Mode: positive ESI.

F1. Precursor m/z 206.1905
91.0543|73% C7H7+ (C7H17N lost);114.1278|29% C7H16N+ (C7H8 lost);146.0601|8%;188.0701|3%;188.1060|2%;206.1905|100% C14H24N+ (precursor)
ID: Ion C14H24N+, likely [M+H]+ of C14H23N; structure open. Likely class: Benzene and substituted derivatives. Eluted at 324 s.
Ranked candidates for C14H23N [M+H]+: N-benzylheptan-1-amine, CCCCCCCNCc1ccccc1: 10% | Phenylpropylaminopentane, CCCNC(CCC)Cc1ccccc1: 9% | N-benzyl-N,4-dimethylpentan-1-amine, CC(C)CCCN(C)Cc1ccccc1: 7% | none of these: 74%

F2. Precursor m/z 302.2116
81.0702|1% C6H9+;83.0492|1% C5H7O+;83.0859|1% C6H11+;91.0543|1% C7H7+;95.0857|1% C7H11+;101.0597|3% C5H9O2+;107.0492|4% C7H7O+ (C12H21NO lost);107.0857|1% C8H11+ (C11H17NO2 lost);109.0648|1% C7H9O+ (C12H19NO lost);111.1170|2% C8H15+ (C11H13NO2 lost);119.0857|1% C9H11+ (C10H17NO2 lost);127.1117|1% C8H15O+ (C11H13NO lost);150.1279|1% C10H16N+ (C9H12O2 lost);156.1748|5% C10H22N+ (C9H6O2 lost);167.0705|3%;174.1492|4% C9H20NO2+ (C10H8 lost);174.1853|11%;207.1014|1%;214.1589|5% C15H20N+ (C4H8O2 lost);221.1175|1%;229.1827|9% C16H23N+•;239.1280|1%;249.1121|1%;253.1075|1%;267.1229|2%;284.1283|1%;285.1332|1%;302.2118|100% C19H28NO2+ (precursor)
ID: Ion formula C19H28NO2+; adduct and structure open. Eluted at 336 s.

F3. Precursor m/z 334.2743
79.0542|1%;81.0700|2% C6H9+;84.0810|1%;85.0648|2% C5H9O+;91.0543|31% C7H7+;95.0854|1% C7H11+;105.0701|1%;107.0854|2% C8H11+;111.0805|1%;121.1013|2% C9H13+;147.0796|1%;149.0961|1%;163.1487|1%;165.0912|1%;189.0909|1%;199.1700|1%;207.1023|1%;224.2011|2% C14H26NO+ (C7H10O lost);226.2170|8% C14H28NO+ (C7H8O lost);242.1735|1%;242.2116|15% C14H28NO2+ (C7H8 lost);267.1222|2%;288.1603|1%;298.1469|1%;316.1210|1%;316.1565|3%;316.1921|1%;334.2740|100% C21H36NO2+ (precursor)
ID: Ion C21H36NO2+, likely [M]+ of C21H36NO2; structure open. Eluted at 345 s.

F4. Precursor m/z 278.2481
91.0543|39% C7H7+ (C11H25NO lost);145.1013|1%;155.0702|1%;186.1501|2%;186.1854|21% C11H24NO+ (C7H8 lost);216.1325|1%;218.0815|1%;218.1180|1%;232.1351|1%;237.1116|1%;246.1129|1%;260.1325|2%;260.1631|2%;278.2479|100% C18H32NO+ (precursor)
ID: Ion C18H32NO+, likely [M+H]+ of C18H31NO; structure open. Eluted at 351 s.

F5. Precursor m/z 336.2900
81.0702|4% C6H9+;83.0858|2% C6H11+;85.0651|2% C5H9O+;91.0544|26% C7H7+;95.0856|5% C7H11+;97.0649|2% C6H9O+;101.0598|2% C5H9O2+;105.0699|2% C8H9+;107.0856|3% C8H11+;109.1012|5% C8H13+;119.0858|2% C9H11+;121.1012|2% C9H13+;123.0805|2% C8H11O+;136.1124|11% C9H14N+;210.2219|2% C14H28N+ (C7H10O2 lost);226.2172|5% C14H28NO+ (C7H10O lost);228.2335|5%;244.2279|2% C14H30NO2+ (C7H8 lost);258.1328|2%;273.1498|2%;276.2331|2% C18H30NO+ (C3H8O lost);290.1425|2%;301.1439|2%;318.1378|2%;318.1722|4%;318.2085|2%;319.1527|3%;336.2902|100% C21H38NO2+ (precursor)
ID: Ion formula probably C21H38NO2+. This spectrum alone may not be enough to confirm it. Eluted at 351 s.

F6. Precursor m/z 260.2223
84.0811|1% C5H10N+ (C9H20O3 lost);85.0286|2% C4H5O2+ (C10H25NO lost);88.0757|1% C4H10NO+ (C10H20O2 lost);91.0543|1% C7H7+ (C7H23NO3 lost);101.0599|5% C5H9O2+ (C9H21NO lost);103.0390|8% C4H7O3+ (C10H23N lost);109.1013|1% C8H13+ (C6H17NO3 lost);119.0855|2% C9H11+ (C5H19NO3 lost);130.0863|3% C6H12NO2+ (C8H18O lost);148.0966|4% C6H14NO3+ (C8H16 lost);152.1071|1%;158.1905|18% C10H24N+ (C4H6O3 lost);161.1326|1% C12H17+ (C2H13NO3 lost);165.0913|4%;168.1383|1%;183.1022|4%;184.1334|2%;192.1383|2%;193.0862|2%;200.2010|8% C12H26NO+ (C2H4O2 lost);211.0966|2%;215.1260|3%;219.1024|1%;225.1125|2%;242.1186|2%;243.1219|4%;245.1253|2%;260.2227|100% C14H30NO3+ (precursor)
ID: Ion formula probably C14H30NO3+. Eluted at 357 s.

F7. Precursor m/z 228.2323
95.0857|1%;109.1012|1%;156.1744|1%;158.1904|48% C10H24N+ (C4H6O lost);178.1226|3%;182.1904|12% C12H24N+ (C2H6O lost);196.0969|2%;196.1335|4%;228.2323|100% C14H30NO+ (precursor)
ID: Ion C14H30NO+, likely [M+H]+ of C14H29NO; structure open. Eluted at 367 s.

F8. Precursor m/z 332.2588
79.0543|2% C6H7+;81.0702|2% C6H9+;85.0650|2% C5H9O+;87.0440|2% C4H7O2+;91.0544|28% C7H7+;95.0859|3% C7H11+;97.0648|2% C6H9O+;100.0757|2% C5H10NO+;107.0856|2% C8H11+;109.0648|1% C7H9O+;113.0596|2% C6H9O2+;119.0852|2% C9H11+;121.1011|1% C9H13+;131.0851|2% C10H11+;133.1013|1% C10H13+ (C11H21NO2 lost);136.1122|2% C9H14N+ (C12H20O2 lost);145.1011|2% C11H13+ (C10H21NO2 lost);195.1012|1%;197.1536|6% C12H21O2+ (C9H13N lost);219.1005|2%;237.1118|2%;240.1962|21% C14H26NO2+ (C7H8 lost);247.0962|1%;265.1068|2%;269.1392|1%;283.1204|3%;297.1341|1%;332.2583|100% C21H34NO2+ (precursor)
ID: Ion formula probably C21H34NO2+. A better scan would help confirm this. Eluted at 376 s.

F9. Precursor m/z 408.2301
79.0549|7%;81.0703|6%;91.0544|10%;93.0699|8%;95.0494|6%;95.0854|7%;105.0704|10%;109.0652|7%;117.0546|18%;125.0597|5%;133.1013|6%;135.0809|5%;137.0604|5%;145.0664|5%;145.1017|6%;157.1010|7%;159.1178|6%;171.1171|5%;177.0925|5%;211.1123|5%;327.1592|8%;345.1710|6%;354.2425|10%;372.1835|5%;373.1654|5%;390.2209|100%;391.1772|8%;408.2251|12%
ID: Ion C23H35ClNO3+, likely [M+H]+ of C23H34ClNO3; structure open. Eluted at 378 s.

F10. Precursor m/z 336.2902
81.0701|4% C6H9+;91.0544|28% C7H7+;95.0859|4% C7H11+;99.0443|2% C5H7O2+;101.0600|3% C5H9O2+;107.0855|2% C8H11+;109.0651|2% C7H9O+;109.1014|6% C8H13+;135.0810|2% C9H11O+;136.1125|8% C9H14N+;143.0860|2% C11H11+ (C10H27NO2 lost);145.1014|2% C11H13+ (C10H25NO2 lost);183.1743|4% C12H23O+ (C9H15NO lost);223.9850|3%;244.2278|11% C14H30NO2+ (C7H8 lost);273.1495|2%;283.1333|2%;290.1446|2%;300.1617|2%;301.1459|4%;304.1561|2%;304.9008|9%;318.1360|2%;318.1722|5%;318.2071|2%;319.1196|2%;319.1544|6%;336.2902|100% C21H38NO2+ (precursor)
ID: Ion formula probably C21H38NO2+. Eluted at 380 s.

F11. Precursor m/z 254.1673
91.0544|62% C7H7+ (C8H18ClN lost);101.0599|1%;107.0856|1%;121.1013|2%;162.1046|26% C8H17ClN+ (C7H8 lost);194.1169|1%;222.0769|2%;236.1334|2%;236.1651|2%;237.1131|1%;237.1502|1%;254.1674|100% C15H25ClN+ (precursor)
ID: Ion formula probably C15H25ClN+. Likely class: Benzene and substituted derivatives. Eluted at 384 s.

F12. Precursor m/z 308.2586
79.0546|1%;81.0700|1% C6H9+;91.0543|32% C7H7+;93.0701|1%;95.0491|1%;101.0599|1%;109.1016|1%;119.0856|1%;125.0964|1%;151.0758|1%;176.1435|2% C12H18N+ (C7H16O2 lost);184.1699|12% C11H22NO+ (C8H12O lost);186.1854|15% C11H24NO+ (C8H10O lost);204.1378|2%;216.1962|12% C12H26NO2+ (C7H8 lost);220.1342|1%;231.1371|1%;244.1424|1%;248.1288|8%;262.1501|1%;270.2426|1%;272.1718|1%;273.1491|1%;276.1236|2%;290.1409|1%;290.1779|2%;291.1584|1%;308.2588|100% C19H34NO2+ (precursor)
ID: Ion C19H34NO2+, likely [M+H]+ of C19H33NO2; structure open. Eluted at 393 s.

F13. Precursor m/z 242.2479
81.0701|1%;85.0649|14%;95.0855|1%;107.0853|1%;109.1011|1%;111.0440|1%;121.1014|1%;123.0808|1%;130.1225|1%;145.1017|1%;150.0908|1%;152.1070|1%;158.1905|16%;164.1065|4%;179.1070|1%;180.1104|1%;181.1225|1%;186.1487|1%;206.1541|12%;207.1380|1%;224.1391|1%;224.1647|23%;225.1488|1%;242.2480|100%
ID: Ion formula C15H32NO+; adduct and structure open. A better scan would help confirm this. Eluted at 400 s.

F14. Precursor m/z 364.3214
79.0546|1%;81.0702|2% C6H9+;91.0543|27% C7H7+;93.0700|1% C7H9+;95.0857|2% C7H11+;107.0856|1%;109.1015|1% C8H13+;119.0857|1% C9H11+;123.0807|1%;131.0856|1% C10H11+;145.1009|1% C11H13+;159.0809|1%;163.0757|1% C10H11O2+;185.0959|1%;191.0703|1%;238.2532|3% C16H32N+ (C7H10O2 lost);254.2483|10% C16H32NO+ (C7H10O lost);256.2637|7% C16H34NO+ (C7H8O lost);272.2587|11% C16H34NO2+ (C7H8 lost);297.0984|1%;301.1450|1%;301.1790|1%;328.3227|1%;329.1388|2%;329.1761|2%;347.1514|2%;347.1877|1%;364.3218|100% C23H42NO2+ (precursor)
ID: Ion C23H42NO2+, likely [M]+ of C23H42NO2; structure open. Likely class: Benzene and substituted derivatives. Eluted at 401 s.

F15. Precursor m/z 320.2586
91.0543|33% C7H7+;136.1120|1%;228.1960|21% C13H26NO2+ (C7H8 lost);320.2587|100% C20H34NO2+ (precursor)
ID: Ion C20H34NO2+, likely [M+H]+ of C20H33NO2; structure open. Eluted at 425 s.

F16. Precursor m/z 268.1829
89.0597|2%;91.0543|52% C7H7+ (C9H20ClN lost);103.0752|2%;145.1224|1%;147.1014|1%;176.1202|28% C9H19ClN+ (C7H8 lost);251.1281|1%;268.1828|100% C16H27ClN+ (precursor)
ID: Ion C16H27ClN+, likely [M]+ of C16H27ClN; structure open. Eluted at 435 s.
Ranked candidates: C[N+](C)(CCCCCCCCl)Cc1ccccc1 as [M]+ (in silico): 15% | N-benzyl-N-(2-chloroethyl)heptan-1-amine, CCCCCCCN(CCCl)Cc1ccccc1 as [M+H]+: 8% | none of these: 77%

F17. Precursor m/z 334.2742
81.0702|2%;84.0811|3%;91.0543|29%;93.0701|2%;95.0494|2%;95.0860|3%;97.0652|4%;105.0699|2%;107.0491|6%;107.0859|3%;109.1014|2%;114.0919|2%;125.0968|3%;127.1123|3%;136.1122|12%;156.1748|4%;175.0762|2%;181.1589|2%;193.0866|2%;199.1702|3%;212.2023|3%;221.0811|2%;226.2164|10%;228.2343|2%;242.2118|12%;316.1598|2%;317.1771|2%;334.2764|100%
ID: Ranked ion formulas (unconfirmed): C21H36NO2+ (74% of fragment height). If right, neutral C21H35NO2, [M+H]+. Assuming C21H36NO2+: fragments: 242.2118 C14H28NO2+, 226.2164 C14H28NO+, 199.1702 C12H23O2+, 181.1589 C12H21O+, 175.0762 C11H11O2+, 156.1748 C10H22N+, 136.1122 C9H14N+, 127.1123 C8H15O+, 125.0968 C8H13O+, 114.0919 C6H12NO+, 109.1014 C8H13+, 107.0859 C8H11+, 107.0491 C7H7O+, 105.0699 C8H9+, 97.0652 C6H9O+, 95.0860 C7H11+, 95.0494 C6H7O+, 93.0701 C7H9+, 91.0543 C7H7+, 84.0811 C5H10N+, 81.0702 C6H9+. Eluted at 440 s.

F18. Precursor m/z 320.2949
83.0855|2%;91.0543|55% C7H7+;97.1012|3% C7H13+;109.0650|1%;136.1121|43% C9H14N+ (C12H24O lost);145.1015|1%;228.1959|2%;228.2322|8% C14H30NO+ (C7H8 lost);284.2951|3%;302.1787|2%;303.1602|2%;320.2952|100% C21H38NO+ (precursor)
ID: Ion C21H38NO+, likely [M]+ of C21H38NO; structure open. Eluted at 448 s.
Ranked candidates for C21H38NO [M]+: CCCCCCCCCCCC(O)[N+](C)(C)Cc1ccccc1 (in silico): 19% | benzyl-(1-hydroxydodecan-2-yl)-dimethylazanium, CCCCCCCCCCC(CO)[N+](C)(C)Cc1ccccc1: 6% | none of these: 75%

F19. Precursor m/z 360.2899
81.0701|3% C6H9+;85.0649|1% C5H9O+;91.0543|31% C7H7+;93.0700|1%;95.0492|1%;95.0856|2% C7H11+;97.0650|1%;105.0702|1%;107.0858|1%;109.0649|1%;109.1011|1%;119.0853|1%;133.1010|1% C10H13+;140.1073|1%;145.1010|1%;158.1176|1% C8H16NO2+;159.1168|1%;173.0962|1%;205.1224|1%;225.1849|1% C14H25O2+ (C9H13N lost);268.2273|24% C16H30NO2+ (C7H8 lost);293.1385|1%;311.1481|1%;319.1530|1%;319.1902|1%;324.2540|1%;342.2638|1%;360.2901|100% C23H38NO2+ (precursor)
ID: Ion C23H38NO2+, likely [M]+ of C23H38NO2; structure open. Eluted at 454 s.

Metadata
Source given for the study: environmental samples
Acquired on: Q Exactive
Material: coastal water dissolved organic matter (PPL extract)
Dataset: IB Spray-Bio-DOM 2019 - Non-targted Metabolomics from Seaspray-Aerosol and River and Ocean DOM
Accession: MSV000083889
